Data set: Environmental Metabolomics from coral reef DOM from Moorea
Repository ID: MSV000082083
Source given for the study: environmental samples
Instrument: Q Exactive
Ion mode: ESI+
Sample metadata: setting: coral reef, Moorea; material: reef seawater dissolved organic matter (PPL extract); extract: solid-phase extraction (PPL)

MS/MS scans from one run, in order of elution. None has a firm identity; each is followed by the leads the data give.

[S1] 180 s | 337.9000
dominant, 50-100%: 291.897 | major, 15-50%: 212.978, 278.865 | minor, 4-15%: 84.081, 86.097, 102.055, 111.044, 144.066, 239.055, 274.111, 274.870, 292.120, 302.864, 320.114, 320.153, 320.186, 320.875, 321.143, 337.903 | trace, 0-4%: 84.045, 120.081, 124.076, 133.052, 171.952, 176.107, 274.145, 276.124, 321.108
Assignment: Tentatively 3,5-Dibromo-L-tyrosine, NC(Cc1cc(Br)c(O)c(Br)c1)C(=O)O or a related isomer (C9H9Br2NO3, [M+H]+).
Peak formulas, by exact mass: 337.903 C9H10Br2NO3+ (precursor); 302.864 C9H5Br2O2+ (H2O + NH3 lost); 291.897 C8H8Br2NO+ (CH2O2 lost); 278.865 C7H5Br2O2+ (C2H5NO lost); 274.870 C8H5Br2O+ (CH5NO2 lost); 212.978 C8H8BrNO+•; 144.066 C6H10NO3+; 111.044 C6H7O2+; 102.055 C4H8NO2+; 84.081 C5H10N+

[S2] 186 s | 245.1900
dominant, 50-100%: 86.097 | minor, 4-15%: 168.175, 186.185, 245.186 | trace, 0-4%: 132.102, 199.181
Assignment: Fragments with one fitting formula: 168.175 C11H22N+. No formula scored well. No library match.

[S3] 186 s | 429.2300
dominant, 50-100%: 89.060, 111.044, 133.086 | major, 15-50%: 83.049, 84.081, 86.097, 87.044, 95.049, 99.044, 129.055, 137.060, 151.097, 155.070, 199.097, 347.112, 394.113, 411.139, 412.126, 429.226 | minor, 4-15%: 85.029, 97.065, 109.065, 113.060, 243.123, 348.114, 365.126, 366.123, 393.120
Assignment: Fragments with one fitting formula: 155.070 C8H11O3+, 151.097 C6H15O4+, 137.060 C8H9O2+, 133.086 C6H13O3+, 129.055 C6H9O3+, 113.060 C6H9O2+, 111.044 C6H7O2+, 109.065 C7H9O+, 99.044 C5H7O2+, 97.065 C6H9O+, 95.049 C6H7O+, 89.060 C4H9O2+, 87.044 C4H7O2+, 86.097 C5H12N+, 85.029 C4H5O2+, 84.081 C5H10N+, 83.049 C5H7O+. No formula scored well. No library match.

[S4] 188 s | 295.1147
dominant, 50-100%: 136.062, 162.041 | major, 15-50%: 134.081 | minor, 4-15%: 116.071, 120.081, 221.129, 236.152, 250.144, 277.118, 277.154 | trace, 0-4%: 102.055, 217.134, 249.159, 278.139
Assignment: C11H15N6O4+; most likely C11H14N6O4 as [M+H]+. No structure assigned.
Peak formulas, by exact mass: 162.041 C6H4N5O+; 136.062 C5H6N5+; 134.081 C5H12NO3+; 120.081 C8H10N+; 116.071 C5H10NO2+
Possible structures for C11H14N6O4 [M+H]+ (probability): NC(=O)Nc1ncnc2c1ncn2C1CC(O)C(CO)O1, p=0.09; O=C(Nc1ncnc2nc[nH]c12)NC1COC(CO)C1O (in silico), p=0.03; none of these, p=0.88

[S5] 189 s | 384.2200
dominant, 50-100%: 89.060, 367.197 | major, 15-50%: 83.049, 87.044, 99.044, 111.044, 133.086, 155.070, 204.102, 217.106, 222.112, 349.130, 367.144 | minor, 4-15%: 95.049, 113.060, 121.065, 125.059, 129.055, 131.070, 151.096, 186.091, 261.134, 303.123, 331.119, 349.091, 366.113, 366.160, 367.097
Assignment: Fragments with one fitting formula: 155.070 C8H11O3+, 133.086 C6H13O3+, 131.070 C6H11O3+, 129.055 C6H9O3+, 125.059 C7H9O2+, 121.065 C8H9O+, 113.060 C6H9O2+, 111.044 C6H7O2+, 99.044 C5H7O2+, 95.049 C6H7O+, 89.060 C4H9O2+, 87.044 C4H7O2+, 83.049 C5H7O+. No formula scored well. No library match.

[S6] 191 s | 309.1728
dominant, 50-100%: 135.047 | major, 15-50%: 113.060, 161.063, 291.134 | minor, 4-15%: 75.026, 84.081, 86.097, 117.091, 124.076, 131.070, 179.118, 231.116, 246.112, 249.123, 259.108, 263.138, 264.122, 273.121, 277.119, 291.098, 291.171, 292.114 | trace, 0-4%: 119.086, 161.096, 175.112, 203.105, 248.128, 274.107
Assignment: Fragments with one fitting formula: 131.070 C6H11O3+, 117.091 C6H13O2+. Ranked ion formulas (unconfirmed): C14H29O5S+ 0.08. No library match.

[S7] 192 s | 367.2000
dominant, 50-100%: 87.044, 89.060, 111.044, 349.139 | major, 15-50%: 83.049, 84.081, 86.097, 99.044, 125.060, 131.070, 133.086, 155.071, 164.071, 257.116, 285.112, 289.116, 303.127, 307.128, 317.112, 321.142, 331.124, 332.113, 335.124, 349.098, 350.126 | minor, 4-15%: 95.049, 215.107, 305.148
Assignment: Fragments with one fitting formula: 155.071 C8H11O3+, 133.086 C6H13O3+, 131.070 C6H11O3+, 125.060 C7H9O2+, 111.044 C6H7O2+, 99.044 C5H7O2+, 95.049 C6H7O+, 89.060 C4H9O2+, 87.044 C4H7O2+, 86.097 C5H12N+, 84.081 C5H10N+, 83.049 C5H7O+. No formula scored well. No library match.

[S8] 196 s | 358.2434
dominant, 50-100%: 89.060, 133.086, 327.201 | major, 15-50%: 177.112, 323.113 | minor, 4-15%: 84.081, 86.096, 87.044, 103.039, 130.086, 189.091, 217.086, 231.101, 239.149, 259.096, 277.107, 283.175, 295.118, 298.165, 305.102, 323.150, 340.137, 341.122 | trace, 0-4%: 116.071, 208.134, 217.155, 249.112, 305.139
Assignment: C15H36NO8+; most likely C15H32O8 as [M+NH4]+. No structure assigned.
Peak formulas, by exact mass: 327.201 C14H31O8+ (CH5N lost); 283.175 C12H27O7+ (C3H9NO lost); 239.149 C10H23O6+; 189.091 C12H13O2+; 177.112 C8H17O4+; 133.086 C6H13O3+; 103.039 C4H7O3+; 89.060 C4H9O2+; 87.044 C4H7O2+
Possible structures for C15H32O8 [M+NH4]+ (probability): COCCOCCOCCOCCOCCOCCOCCO, p=0.30; OCCCOCCOCCOCCOCCOCCOCCO, p=0.06; CC(O)COCCOCCOCCOCCOCCOCCO, p=0.04; none of these, p=0.60

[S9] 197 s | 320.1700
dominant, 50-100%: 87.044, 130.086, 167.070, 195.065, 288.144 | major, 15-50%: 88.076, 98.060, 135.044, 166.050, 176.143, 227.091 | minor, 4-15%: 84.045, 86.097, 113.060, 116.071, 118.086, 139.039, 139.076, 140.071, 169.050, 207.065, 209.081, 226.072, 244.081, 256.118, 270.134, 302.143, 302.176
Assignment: Ion formula C14H26NO7+; adduct and structure open. This scan alone may not settle the call.
Peak formulas, by exact mass: 288.144 C13H22NO6+ (CH4O lost); 270.134 C13H20NO5+ (CH6O2 lost); 256.118 C12H18NO5+ (C2H8O2 lost); 227.091 C11H15O5+ (C3H11NO2 lost); 209.081 C11H13O4+; 207.065 C11H11O4+; 176.143 C12H18N+; 169.050 C8H9O4+; 167.070 C9H11O3+; 166.050 C8H8NO3+; 140.071 C7H10NO2+; 139.076 C8H11O2+; 139.039 C7H7O3+; 135.044 C8H7O2+; 130.086 C6H12NO2+; 118.086 C5H12NO2+; 116.071 C5H10NO2+; 113.060 C6H9O2+; 98.060 C5H8NO+; 88.076 C4H10NO+; 87.044 C4H7O2+; 86.097 C5H12N+; 84.045 C4H6NO+

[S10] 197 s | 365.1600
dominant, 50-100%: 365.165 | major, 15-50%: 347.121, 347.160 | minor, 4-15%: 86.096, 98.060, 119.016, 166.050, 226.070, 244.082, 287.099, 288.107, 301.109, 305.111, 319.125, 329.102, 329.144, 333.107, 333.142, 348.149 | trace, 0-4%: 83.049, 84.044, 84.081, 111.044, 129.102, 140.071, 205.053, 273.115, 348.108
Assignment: Fragments with one fitting formula: 140.071 C7H10NO2+, 129.102 C6H13N2O+, 111.044 C6H7O2+, 98.060 C5H8NO+, 86.096 C5H12N+, 84.081 C5H10N+, 84.044 C4H6NO+, 83.049 C5H7O+. No formula scored well. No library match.

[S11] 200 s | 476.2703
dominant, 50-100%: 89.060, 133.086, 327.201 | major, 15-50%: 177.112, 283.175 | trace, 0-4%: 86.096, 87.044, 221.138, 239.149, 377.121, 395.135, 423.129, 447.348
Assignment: C19H42NO12+; most likely C19H38O12 as [M+NH4]+. No structure assigned.
Peak formulas, by exact mass: 327.201 C14H31O8+; 283.175 C12H27O7+; 177.112 C8H17O4+; 133.086 C6H13O3+; 89.060 C4H9O2+
Possible structures for C19H38O12 [M+NH4]+ (probability): OCCOCCOCCOCCOCCOCCOCCOC1OCC(O)C(O)C1O (in silico), p=0.14; OCCOCCOCCOCCOCCOCCOCCOC1OC(CO)C(O)C1O (in silico), p=0.03; none of these, p=0.83

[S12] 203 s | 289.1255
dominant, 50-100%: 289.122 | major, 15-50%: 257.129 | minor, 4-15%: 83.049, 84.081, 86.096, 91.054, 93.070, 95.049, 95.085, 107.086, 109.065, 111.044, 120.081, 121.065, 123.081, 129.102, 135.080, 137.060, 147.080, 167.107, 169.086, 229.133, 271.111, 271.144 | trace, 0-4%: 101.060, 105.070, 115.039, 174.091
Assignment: Fragments with one fitting formula: 135.080 C9H11O+, 129.102 C6H13N2O+, 123.081 C8H11O+, 121.065 C8H9O+, 120.081 C8H10N+, 111.044 C6H7O2+, 109.065 C7H9O+, 107.086 C8H11+, 105.070 C8H9+, 101.060 C5H9O2+, 95.085 C7H11+, 95.049 C6H7O+, 93.070 C7H9+, 91.054 C7H7+, 86.096 C5H12N+, 84.081 C5H10N+, 83.049 C5H7O+. No formula scored well. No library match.

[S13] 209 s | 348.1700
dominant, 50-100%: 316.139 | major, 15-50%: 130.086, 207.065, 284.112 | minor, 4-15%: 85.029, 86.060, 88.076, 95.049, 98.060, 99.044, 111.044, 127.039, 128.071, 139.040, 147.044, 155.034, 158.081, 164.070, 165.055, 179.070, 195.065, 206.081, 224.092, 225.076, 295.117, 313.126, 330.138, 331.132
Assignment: Reads as calcium adduct ion (CaC14H30NO6+).

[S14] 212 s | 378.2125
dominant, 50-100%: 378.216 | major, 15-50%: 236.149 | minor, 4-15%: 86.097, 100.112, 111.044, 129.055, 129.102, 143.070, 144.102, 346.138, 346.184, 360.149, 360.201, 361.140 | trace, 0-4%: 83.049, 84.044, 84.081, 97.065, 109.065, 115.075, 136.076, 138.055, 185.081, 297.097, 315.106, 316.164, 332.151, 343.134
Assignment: Fragments with one fitting formula: 144.102 C7H14NO2+, 143.070 C7H11O3+, 138.055 C7H8NO2+, 136.076 C8H10NO+, 129.102 C6H13N2O+, 129.055 C6H9O3+, 115.075 C6H11O2+, 111.044 C6H7O2+, 109.065 C7H9O+, 100.112 C6H14N+, 97.065 C6H9O+, 86.097 C5H12N+, 84.081 C5H10N+, 84.044 C4H6NO+, 83.049 C5H7O+. No formula scored well. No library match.

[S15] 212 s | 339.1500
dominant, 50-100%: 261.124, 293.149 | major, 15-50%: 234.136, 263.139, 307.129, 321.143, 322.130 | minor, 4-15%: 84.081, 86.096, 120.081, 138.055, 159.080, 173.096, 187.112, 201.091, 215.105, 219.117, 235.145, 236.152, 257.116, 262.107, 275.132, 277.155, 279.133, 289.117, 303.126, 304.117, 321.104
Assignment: Fragments with one fitting formula: 173.096 C12H13O+, 138.055 C7H8NO2+, 120.081 C8H10N+, 86.096 C5H12N+, 84.081 C5H10N+. No formula scored well. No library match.

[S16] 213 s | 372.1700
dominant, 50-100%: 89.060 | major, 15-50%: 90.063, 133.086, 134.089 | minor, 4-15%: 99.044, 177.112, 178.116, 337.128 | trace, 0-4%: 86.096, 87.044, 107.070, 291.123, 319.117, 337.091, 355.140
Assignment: Likely metal adduct ion. This scan alone may not settle the call.

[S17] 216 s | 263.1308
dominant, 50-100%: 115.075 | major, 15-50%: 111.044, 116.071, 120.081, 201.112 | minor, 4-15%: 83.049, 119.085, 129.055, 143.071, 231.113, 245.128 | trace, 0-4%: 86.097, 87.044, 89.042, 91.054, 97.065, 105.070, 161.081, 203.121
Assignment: Fragments with one fitting formula: 129.055 C6H9O3+, 120.081 C8H10N+, 119.085 C9H11+, 115.075 C6H11O2+, 83.049 C5H7O+. No formula scored well. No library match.

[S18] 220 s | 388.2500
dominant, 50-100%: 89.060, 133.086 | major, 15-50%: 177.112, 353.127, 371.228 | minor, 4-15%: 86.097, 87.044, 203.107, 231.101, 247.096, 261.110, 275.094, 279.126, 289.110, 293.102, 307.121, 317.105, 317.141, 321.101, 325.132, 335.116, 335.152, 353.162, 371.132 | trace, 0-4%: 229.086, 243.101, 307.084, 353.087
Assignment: Fragments with one fitting formula: 133.086 C6H13O3+, 89.060 C4H9O2+, 87.044 C4H7O2+, 86.097 C5H12N+. No formula scored well. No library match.

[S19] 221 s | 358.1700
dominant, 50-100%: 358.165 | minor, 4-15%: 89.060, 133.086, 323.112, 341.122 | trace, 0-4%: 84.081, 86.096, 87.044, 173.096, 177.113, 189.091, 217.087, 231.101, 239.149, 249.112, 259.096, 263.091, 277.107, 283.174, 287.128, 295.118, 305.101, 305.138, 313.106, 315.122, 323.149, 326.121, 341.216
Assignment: Fragments with one fitting formula: 133.086 C6H13O3+, 89.060 C4H9O2+, 87.044 C4H7O2+, 86.096 C5H12N+, 84.081 C5H10N+. No formula scored well. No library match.
